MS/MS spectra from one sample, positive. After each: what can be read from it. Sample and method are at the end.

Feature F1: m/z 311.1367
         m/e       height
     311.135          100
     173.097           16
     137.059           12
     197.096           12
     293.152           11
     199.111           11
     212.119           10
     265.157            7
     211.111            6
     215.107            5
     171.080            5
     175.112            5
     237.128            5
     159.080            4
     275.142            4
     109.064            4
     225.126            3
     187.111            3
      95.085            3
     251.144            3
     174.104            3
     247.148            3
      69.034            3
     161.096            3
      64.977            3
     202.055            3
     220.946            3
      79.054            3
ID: Small ions: 159.080 C11H11O+, 109.064 C7H9O+, 95.085 C7H11+, 79.054 C6H7+, 69.034 C4H5O+. RT 5.3 min.

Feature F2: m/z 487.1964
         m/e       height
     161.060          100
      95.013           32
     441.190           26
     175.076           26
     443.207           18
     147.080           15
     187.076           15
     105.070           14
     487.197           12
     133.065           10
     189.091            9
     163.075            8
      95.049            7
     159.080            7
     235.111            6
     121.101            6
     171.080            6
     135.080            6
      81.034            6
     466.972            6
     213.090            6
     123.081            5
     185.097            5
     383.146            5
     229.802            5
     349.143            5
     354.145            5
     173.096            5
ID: Tentatively Rutaevin, CC1(C)OC2CC(=O)OCC23C1C(=O)C(O)C1(C)C3CCC2(C)C(c3ccoc3)OC(=O)C3OC321 (C26H30O9, [M+H]+). Confidence 0.55. RT 5.9 min.
Possible structures for C26H30O9 [M+H]+ (probability): Rutaevin, CC1(C)OC2CC(=O)OCC23C1C(=O)C(O)C1(C)C3CCC2(C)C(c3ccoc3)OC(=O)C3OC321: 55%; CC1(C)OC2CCC(=O)OC23C1C(=O)C(O)C1(C)C3CCC2(C)C(c3ccoc3)OC(=O)C3OC321: 12%; something else: 33%
Assigned peaks: 81.034 C5H5O+; 95.013 C5H3O2+; 95.049 C6H7O+; 105.070 C8H9+; 121.101 C9H13+; 123.081 C8H11O+; 133.065 C9H9O+; 135.080 C9H11O+; 147.080 C10H11O+; 159.080 C11H11O+; 161.060 C10H9O2+; 163.075 C10H11O2+; 171.080 C12H11O+; 173.096 C12H13O+; 175.076 C11H11O2+; 185.097 C13H13O+; 187.076 C12H11O2+; 189.091 C12H13O2+; 213.090 C14H13O2+; 235.111 C17H15O+; 349.143 C22H21O4+; 441.190 C25H29O7+ (loss of CH2O2); 443.207 C25H31O7+ (loss of CO2); 487.197 C26H31O9+ precursor

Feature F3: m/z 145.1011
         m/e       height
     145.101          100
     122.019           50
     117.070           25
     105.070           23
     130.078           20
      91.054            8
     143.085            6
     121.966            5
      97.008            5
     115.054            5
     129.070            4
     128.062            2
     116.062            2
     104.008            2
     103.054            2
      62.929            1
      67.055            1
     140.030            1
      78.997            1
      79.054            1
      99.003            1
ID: Ion formula C11H13+; adduct and structure open. Confidence 1.00. RT 6.0 min.
Assigned peaks: 91.054 C7H7+ (loss of C4H6); 105.070 C8H9+ (loss of C3H4); 115.054 C9H7+ (loss of C2H6); 117.070 C9H9+ (loss of C2H4); 129.070 C10H9+ (loss of CH4); 130.078 C10H10+•; 145.101 C11H13+ precursor

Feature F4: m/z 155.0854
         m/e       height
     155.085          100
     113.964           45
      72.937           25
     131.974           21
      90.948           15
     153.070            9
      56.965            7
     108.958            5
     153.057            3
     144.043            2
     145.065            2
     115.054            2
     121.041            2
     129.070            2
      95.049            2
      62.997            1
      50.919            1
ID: Ion formula C12H11+; adduct and structure open. This ion alone may not settle the call. Much of the strong signal is not assigned to this ion. RT 6.0 min.

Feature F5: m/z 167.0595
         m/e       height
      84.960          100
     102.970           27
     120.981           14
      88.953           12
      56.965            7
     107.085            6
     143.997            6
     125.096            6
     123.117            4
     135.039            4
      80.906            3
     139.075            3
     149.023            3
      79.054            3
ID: No confident match or formula. RT 6.0 min.

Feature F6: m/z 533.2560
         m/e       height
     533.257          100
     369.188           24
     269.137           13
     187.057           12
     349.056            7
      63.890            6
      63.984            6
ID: C23H42NaO12+; most likely C23H42O12 as [M+Na]+. No structure assigned. Class: Peptidomimetics. Confidence 0.81. RT 6.1 min.
Possible structures for C23H42O12 [M+Na]+ (probability): CCC(C)C(O)C(=O)OC(C(=O)OC(C(=O)OCC(O)C(O)C(O)C(O)CO)C(C)C)C(C)CC (in silico): 18%; CCC(C)C(O)C(=O)OC(C(=O)OC(C(=O)OCC(O)C(O)C(O)C(O)CO)C(C)CC)C(C)C: 15%; something else: 67%
Assigned peaks: 187.057 C6H12NaO5+; 369.188 C17H30NaO7+; 533.257 C23H42NaO12+ precursor

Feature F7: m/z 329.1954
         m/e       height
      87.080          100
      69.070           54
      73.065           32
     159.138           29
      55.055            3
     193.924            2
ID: Ion formula probably C17H29O6+. Confidence 0.72. RT 6.4 min.
Assigned peaks: 69.070 C5H9+; 73.065 C4H9O+; 87.080 C5H11O+; 159.138 C9H19O2+

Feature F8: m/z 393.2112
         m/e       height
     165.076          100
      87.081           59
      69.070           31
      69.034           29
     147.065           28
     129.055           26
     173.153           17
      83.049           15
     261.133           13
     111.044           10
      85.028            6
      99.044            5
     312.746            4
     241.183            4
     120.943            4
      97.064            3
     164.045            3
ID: Candidate ion formulas, none certain: C18H33O9+ (score 0.60, explains 86%). If right, neutral C18H32O9, [M+H]+. If C18H33O9+: assigned ions: 261.133 C12H21O6+, 173.153 C10H21O2+, 165.076 C6H13O5+, 147.065 C6H11O4+, 129.055 C6H9O3+, 111.044 C6H7O2+, 99.044 C5H7O2+, 87.081 C5H11O+, 85.028 C4H5O2+, 83.049 C5H7O+, 69.070 C5H9+, 69.034 C4H5O+. RT 6.4 min.

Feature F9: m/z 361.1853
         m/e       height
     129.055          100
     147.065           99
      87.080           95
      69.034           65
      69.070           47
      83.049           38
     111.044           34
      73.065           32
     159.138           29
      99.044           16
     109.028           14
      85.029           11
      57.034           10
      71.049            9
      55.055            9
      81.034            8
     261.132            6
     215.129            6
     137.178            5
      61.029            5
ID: Ion formula probably C17H29O8+. Confidence 0.66. RT 6.5 min.
Assigned peaks: 55.055 C4H7+; 57.034 C3H5O+; 61.029 C2H5O2+; 69.034 C4H5O+; 69.070 C5H9+; 71.049 C4H7O+; 73.065 C4H9O+; 81.034 C5H5O+; 83.049 C5H7O+; 85.029 C4H5O2+; 87.080 C5H11O+; 99.044 C5H7O2+; 109.028 C6H5O2+; 111.044 C6H7O2+; 129.055 C6H9O3+; 147.065 C6H11O4+; 159.138 C9H19O2+; 261.132 C12H21O6+

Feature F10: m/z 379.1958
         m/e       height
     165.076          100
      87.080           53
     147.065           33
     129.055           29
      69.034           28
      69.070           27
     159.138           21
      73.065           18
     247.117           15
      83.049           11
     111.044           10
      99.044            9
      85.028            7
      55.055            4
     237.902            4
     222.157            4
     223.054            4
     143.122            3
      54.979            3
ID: Candidate ion formulas, none certain: C17H31O9+ (score 0.81, explains 87%). If right, neutral C17H30O9, [M+H]+. If C17H31O9+: fragments: 247.117 C11H19O6+, 165.076 C6H13O5+, 159.138 C9H19O2+, 147.065 C6H11O4+, 129.055 C6H9O3+, 111.044 C6H7O2+, 99.044 C5H7O2+, 87.080 C5H11O+, 85.028 C4H5O2+, 83.049 C5H7O+, 73.065 C4H9O+, 69.070 C5H9+, 69.034 C4H5O+, 55.055 C4H7+. RT 6.5 min.

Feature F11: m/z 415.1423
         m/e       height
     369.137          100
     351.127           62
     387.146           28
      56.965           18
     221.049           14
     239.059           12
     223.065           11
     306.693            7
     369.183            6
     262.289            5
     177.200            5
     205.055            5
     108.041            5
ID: Precursor loses CO to 387.146, CH2O2 to 369.137, CH2O2 + H2O to 351.127. RT 6.9 min.

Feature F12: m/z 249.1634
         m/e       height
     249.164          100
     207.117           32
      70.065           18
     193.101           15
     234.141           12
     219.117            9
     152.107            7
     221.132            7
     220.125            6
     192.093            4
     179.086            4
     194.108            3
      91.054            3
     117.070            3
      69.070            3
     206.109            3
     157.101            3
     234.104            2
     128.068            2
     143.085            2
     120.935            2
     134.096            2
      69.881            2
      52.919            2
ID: Precursor loses C2H4 to 221.132, C3H6 to 207.117, C4H8 to 193.101. Small ions: 157.101 C12H13+, 117.070 C9H9+, 91.054 C7H7+, 70.065 C4H8N+, 69.070 C5H9+. RT 6.9 min.

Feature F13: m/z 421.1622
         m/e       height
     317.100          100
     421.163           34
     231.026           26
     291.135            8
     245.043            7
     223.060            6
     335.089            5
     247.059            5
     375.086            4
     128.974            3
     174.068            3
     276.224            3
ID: Ion formula probably C23H26NaO6+. Confidence 0.50. RT 7.0 min.
Assigned peaks: 223.060 C11H11O5+; 231.026 C10H8NaO5+; 245.043 C11H10NaO5+; 247.059 C13H11O5+; 291.135 C18H20NaO2+; 317.100 C15H18NaO6+; 335.089 C18H16NaO5+ (loss of C5H10O); 421.163 C23H26NaO6+ precursor

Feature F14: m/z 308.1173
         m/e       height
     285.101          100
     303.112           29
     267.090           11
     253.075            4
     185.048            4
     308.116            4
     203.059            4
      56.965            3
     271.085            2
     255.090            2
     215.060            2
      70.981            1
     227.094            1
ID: Likely metal adduct ion. Confidence 0.79. RT 7.2 min.

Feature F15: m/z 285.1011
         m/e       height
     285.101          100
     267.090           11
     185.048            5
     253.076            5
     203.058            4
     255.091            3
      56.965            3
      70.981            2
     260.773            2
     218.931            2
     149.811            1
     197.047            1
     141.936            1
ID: Precursor loses H2O to 267.090, CH2O to 255.091, CH4O to 253.076. RT 7.3 min.

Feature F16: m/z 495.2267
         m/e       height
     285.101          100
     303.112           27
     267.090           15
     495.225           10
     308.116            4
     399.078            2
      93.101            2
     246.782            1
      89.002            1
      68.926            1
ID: Candidate ion formulas, none certain: C23H35N4O6S+ (score 0.24, explains 82%). RT 7.3 min.

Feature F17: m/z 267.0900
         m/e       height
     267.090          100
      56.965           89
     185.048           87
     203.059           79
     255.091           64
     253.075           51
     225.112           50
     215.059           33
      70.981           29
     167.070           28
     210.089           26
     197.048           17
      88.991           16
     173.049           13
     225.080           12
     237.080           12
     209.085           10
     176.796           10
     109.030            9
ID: Precursor loses CH2O to 237.080, C2H2O to 225.080. RT 7.3 min.

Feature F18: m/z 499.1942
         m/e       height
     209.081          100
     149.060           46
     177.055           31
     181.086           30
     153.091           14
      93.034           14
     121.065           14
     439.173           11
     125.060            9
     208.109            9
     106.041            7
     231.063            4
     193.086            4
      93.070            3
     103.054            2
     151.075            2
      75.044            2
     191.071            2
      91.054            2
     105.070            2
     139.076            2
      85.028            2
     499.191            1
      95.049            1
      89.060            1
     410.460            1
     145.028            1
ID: C25H32NaO9+; most likely C25H32O9 as [M+Na]+. No structure assigned. Confidence 0.73. RT 7.3 min.
Possible structures for C25H32O9 [M+Na]+ (probability): COc1cc(C(OC(C)=O)C(C)Oc2c(OC)cc(C=CCO)cc2OC)cc(OC)c1OC: 15%; COc1cc(C(OC(C)=O)C(C)Oc2c(OC)cc(C3OC3C)cc2OC)cc(OC)c1OC (in silico): 4%; C=CCc1cc(OC)c(OC(C)C(OC(C)=O)c2cc(OC)c(OC)c(OC)c2)c(OC)c1O (in silico): 3%; COc1cc(C(OC(C)=O)C(C)Oc2c(OC)cc(CC3CO3)cc2OC)cc(OC)c1OC (in silico): 3%; something else: 75%
Assigned peaks: 93.034 C6H5O+; 121.065 C8H9O+; 125.060 C7H9O2+; 149.060 C9H9O2+; 153.091 C9H13O2+; 177.055 C10H9O3+; 181.086 C10H13O3+; 193.086 C11H13O3+; 209.081 C11H13O4+; 231.063 C11H12NaO4+; 439.173 C23H28NaO7+ (loss of C2H4O2); 499.191 C25H32NaO9+ precursor

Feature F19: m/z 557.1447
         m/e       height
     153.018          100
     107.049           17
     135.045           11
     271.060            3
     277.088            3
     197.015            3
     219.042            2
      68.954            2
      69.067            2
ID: Likely Sikokianin C, COc1ccc(C2Oc3cc(O)cc(O)c3C(=O)C2C2C(=O)c3c(O)cc(O)cc3OC2c2ccc(O)cc2)cc1 (C31H24O10, [M+H]+). Class: Flavonoids. Confidence 0.77. RT 7.3 min.
Possible structures for C31H24O10 [M+H]+ (probability): Sikokianin C, COc1ccc(C2Oc3cc(O)cc(O)c3C(=O)C2C2C(=O)c3c(O)cc(O)cc3OC2c2ccc(O)cc2)cc1: 77%; COc1cc(O)c2c(c1)OC(c1ccc(O)cc1)C(C1C(=O)c3c(O)cc(O)cc3OC1c1ccc(O)cc1)C2=O: 5%; something else: 18%
Assigned peaks: 107.049 C7H7O+ from *c1ccc(OC)cc1; 135.045 C8H7O2+; 153.018 C7H5O4+

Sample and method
Mass spectrometer: Q Exactive
Preparation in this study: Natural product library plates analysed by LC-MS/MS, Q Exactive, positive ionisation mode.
Method: Q Exactive, positive mode
Material: natural product library plate
Data set: NIH NPAC ACONN Natural Products - Q-Exactive - Positive
Accession: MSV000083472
